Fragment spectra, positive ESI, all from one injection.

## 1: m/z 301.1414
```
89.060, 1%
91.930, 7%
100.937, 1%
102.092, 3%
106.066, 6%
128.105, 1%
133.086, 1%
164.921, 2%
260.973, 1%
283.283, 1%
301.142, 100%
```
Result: Best ion formula, uncertain: C13H21N2O6+. This spectrum alone may not be enough to confirm it. RT = 4.1 min

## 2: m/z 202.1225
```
145.089, 1%
173.084, 1%
174.092, 40% = C11H12NO+ (C2H4 lost)
175.095, 4%
202.123, 100% = C13H16NO+ (precursor)
```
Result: [M+H]+ of C13H15NO; best candidate, uncertain: 6-ethoxy-2,4-dimethylquinoline, CCOc1ccc2nc(C)cc(C)c2c1. Class: Quinolines and derivatives. RT = 4.2 min.
Ranked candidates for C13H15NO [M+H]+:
6-ethoxy-2,4-dimethylquinoline, CCOc1ccc2nc(C)cc(C)c2c1, p=67%
something else, p=33%

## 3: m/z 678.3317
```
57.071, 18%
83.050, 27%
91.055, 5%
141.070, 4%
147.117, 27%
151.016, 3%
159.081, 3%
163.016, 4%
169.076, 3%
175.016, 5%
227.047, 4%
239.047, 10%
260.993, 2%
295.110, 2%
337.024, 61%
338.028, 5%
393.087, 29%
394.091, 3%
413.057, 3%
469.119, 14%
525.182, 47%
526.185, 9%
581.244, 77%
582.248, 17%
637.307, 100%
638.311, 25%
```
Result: Fragments with one fitting formula: 147.117 C11H15+, 91.055 C7H7+, 57.071 C4H9+. No formula scored well. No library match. RT = 4.1 min

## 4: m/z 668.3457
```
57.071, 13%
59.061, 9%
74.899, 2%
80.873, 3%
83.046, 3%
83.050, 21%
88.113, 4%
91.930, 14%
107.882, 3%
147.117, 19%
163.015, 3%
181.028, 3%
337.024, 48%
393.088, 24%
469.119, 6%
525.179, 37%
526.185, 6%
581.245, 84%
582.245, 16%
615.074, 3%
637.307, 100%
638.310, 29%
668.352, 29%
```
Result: Losses from the precursor: CH5N to 637.307. Fragments with one fitting formula: 147.117 C11H15+, 59.061 C2H7N2+, 57.071 C4H9+. Candidate ion formulas, none certain: C37H50NO10+, score 0.15. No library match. RT = 4.1 min

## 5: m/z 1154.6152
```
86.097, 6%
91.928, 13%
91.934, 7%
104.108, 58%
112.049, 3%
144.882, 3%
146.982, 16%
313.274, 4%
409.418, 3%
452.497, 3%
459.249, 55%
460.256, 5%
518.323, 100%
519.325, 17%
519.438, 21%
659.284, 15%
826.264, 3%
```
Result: Fragments with one fitting formula: 104.108 C5H14NO+, 86.097 C5H12N+. Possible markers: 104.108 (choline). No formula scored well. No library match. RT = 4.1 min

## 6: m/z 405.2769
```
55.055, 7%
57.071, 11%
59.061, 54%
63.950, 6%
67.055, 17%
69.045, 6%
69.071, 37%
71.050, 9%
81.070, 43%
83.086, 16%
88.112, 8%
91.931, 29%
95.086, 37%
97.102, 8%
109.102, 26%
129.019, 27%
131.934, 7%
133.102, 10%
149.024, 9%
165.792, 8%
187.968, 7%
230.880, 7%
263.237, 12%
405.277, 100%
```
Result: Fragments with one fitting formula: 133.102 C10H13+, 109.102 C8H13+, 97.102 C7H13+, 95.086 C7H11+, 88.112 C5H14N+, 83.086 C6H11+, 81.070 C6H9+, 69.071 C5H9+, 69.045 C3H5N2+, 67.055 C5H7+, 59.061 C2H7N2+, 57.071 C4H9+, 55.055 C4H7+. Candidate ion formulas, none certain: C23H37N2O4+, score 0.14. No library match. RT = 4.2 min

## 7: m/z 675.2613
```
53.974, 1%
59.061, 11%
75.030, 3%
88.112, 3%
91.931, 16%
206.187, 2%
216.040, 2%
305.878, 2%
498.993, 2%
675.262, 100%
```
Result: Best ion formula, uncertain: C33H50KO8P2+. Another ion of the same compound would help confirm this. RT = 4.1 min

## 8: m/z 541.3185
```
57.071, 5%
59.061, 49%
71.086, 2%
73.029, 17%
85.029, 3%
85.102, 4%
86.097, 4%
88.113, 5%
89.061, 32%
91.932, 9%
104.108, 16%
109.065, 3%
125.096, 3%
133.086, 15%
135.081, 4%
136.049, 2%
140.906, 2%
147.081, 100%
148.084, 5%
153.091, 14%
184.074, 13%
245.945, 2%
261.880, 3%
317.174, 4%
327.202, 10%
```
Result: Fragments with one fitting formula: 104.108 C5H14NO+, 89.061 C4H9O2+, 73.029 C3H5O2+, 59.061 C2H7N2+. Possible markers: 104.108 (choline), 89.061 (polyethylene glycol unit). No formula scored well. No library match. RT = 4.2 min

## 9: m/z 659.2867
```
59.061, 4%
59.064, 1%
87.045, 1% = C4H7O2+
89.060, 18%
90.064, 1%
91.928, 2%
91.934, 2%
133.086, 8%
153.038, 1%
177.113, 1%
351.055, 1%
391.167, 1%
459.282, 5%
460.285, 1%
614.163, 2%
659.289, 100% = C33H50NaO8P2+ (precursor)
```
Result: [M+Na]+ of C33H50O8P2; best candidate, uncertain: CC(C)(C)c1ccc(OP2(=O)OCC3(CO2)COP(=O)(Oc2ccc(C(C)(C)C)cc2C(C)(C)C)OC3)c(C(C)(C)C)c1. Another ion of the same compound would help confirm this. RT = 4.1 min

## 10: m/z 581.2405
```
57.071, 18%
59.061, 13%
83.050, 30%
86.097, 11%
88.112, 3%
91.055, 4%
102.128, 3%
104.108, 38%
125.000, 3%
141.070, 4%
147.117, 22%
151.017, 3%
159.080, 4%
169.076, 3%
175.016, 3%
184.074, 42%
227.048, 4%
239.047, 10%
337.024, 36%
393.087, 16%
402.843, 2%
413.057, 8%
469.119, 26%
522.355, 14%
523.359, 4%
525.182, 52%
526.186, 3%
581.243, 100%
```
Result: Losses from the precursor: C4H8 to 525.182. Fragments with one fitting formula: 147.117 C11H15+, 141.070 C11H9+, 104.108 C5H14NO+, 102.128 C6H16N+, 91.055 C7H7+, 88.112 C5H14N+, 86.097 C5H12N+, 59.061 C2H7N2+, 57.071 C4H9+. Possible markers: 104.108 (choline). No formula scored well. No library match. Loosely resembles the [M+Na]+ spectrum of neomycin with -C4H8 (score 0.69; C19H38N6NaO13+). RT = 4.1 min

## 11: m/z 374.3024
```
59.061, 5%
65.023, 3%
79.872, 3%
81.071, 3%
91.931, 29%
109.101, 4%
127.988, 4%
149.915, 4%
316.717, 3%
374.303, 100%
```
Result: Fragments with one fitting formula: 81.071 C6H9+, 59.061 C2H7N2+. No formula scored well. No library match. RT = 4.2 min

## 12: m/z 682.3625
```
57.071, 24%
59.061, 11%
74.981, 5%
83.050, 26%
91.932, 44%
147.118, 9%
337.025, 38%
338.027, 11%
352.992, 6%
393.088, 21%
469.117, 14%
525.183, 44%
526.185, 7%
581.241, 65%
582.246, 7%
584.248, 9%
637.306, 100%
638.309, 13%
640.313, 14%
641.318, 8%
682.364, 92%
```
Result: Losses from the precursor: C2H7N to 637.306. Fragments with one fitting formula: 147.118 C11H15+, 59.061 C2H7N2+, 57.071 C4H9+. No formula scored well. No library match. RT = 4.1 min

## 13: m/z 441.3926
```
57.071, 63% = C4H9+
59.061, 100%
67.055, 36% = C5H7+
69.071, 26% = C5H9+
71.086, 63% = C5H11+
81.071, 67% = C6H9+
83.086, 28% = C6H11+
85.102, 42% = C6H13+
88.113, 35%
91.932, 18%
95.086, 57% = C7H11+
97.102, 24% = C7H13+
101.060, 45% = C5H9O2+
109.102, 32% = C8H13+
111.045, 49% = C6H7O2+
121.102, 10% = C9H13+
123.117, 24% = C9H15+
129.055, 59% = C6H9O3+
133.102, 12% = C10H13+
147.065, 46% = C6H11O4+
245.227, 40%
263.238, 59%
264.241, 11%
337.275, 11%
355.284, 24% = C21H39O4+ (C6H14 lost)
405.277, 42%
406.281, 25%
407.276, 36%
```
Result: C27H53O4+; most likely C27H52O4 as [M+H]+. No structure assigned. Class: Fatty Acyls. RT = 4.2 min

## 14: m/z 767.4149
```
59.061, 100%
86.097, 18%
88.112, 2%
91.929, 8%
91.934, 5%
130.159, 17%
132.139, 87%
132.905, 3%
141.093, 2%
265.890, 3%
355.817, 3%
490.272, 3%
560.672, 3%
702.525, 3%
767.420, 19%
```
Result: Fragments with one fitting formula: 132.139 C7H18NO+, 130.159 C8H20N+, 86.097 C5H12N+, 59.061 C2H7N2+. Possible markers: 86.097 (leucine or isoleucine immonium). No formula scored well. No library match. RT = 4.2 min

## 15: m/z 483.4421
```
55.055, 5% = C4H7+
57.071, 56% = C4H9+
58.924, 4%
59.061, 41%
65.883, 4%
71.086, 70% = C5H11+
83.050, 8% = C5H7O+
85.102, 47% = C6H13+
88.113, 9%
89.060, 100%
91.930, 21%
99.117, 6% = C7H15+
101.060, 29% = C5H9O2+
109.102, 5% = C8H13+
111.045, 36% = C6H7O2+
119.891, 4%
129.055, 30% = C6H9O3+
133.086, 46%
133.101, 7% = C10H13+
147.065, 22% = C6H11O4+
147.081, 5% = C10H11O+
177.112, 6%
283.176, 48%
284.179, 16%
297.244, 18% = C18H33O3+
317.125, 9%
355.723, 4%
467.213, 4%
```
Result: Best ion formula, uncertain: C30H59O4+. RT = 4.2 min

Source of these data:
Organism or sample type: Homo sapiens
MS platform: Q-Exactive
Preparation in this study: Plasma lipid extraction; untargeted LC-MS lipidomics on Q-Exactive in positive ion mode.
Material: plasma
Method: positive mode LC-MS, Q-Exactive
Clinical group: early-stage lung cancer
Title: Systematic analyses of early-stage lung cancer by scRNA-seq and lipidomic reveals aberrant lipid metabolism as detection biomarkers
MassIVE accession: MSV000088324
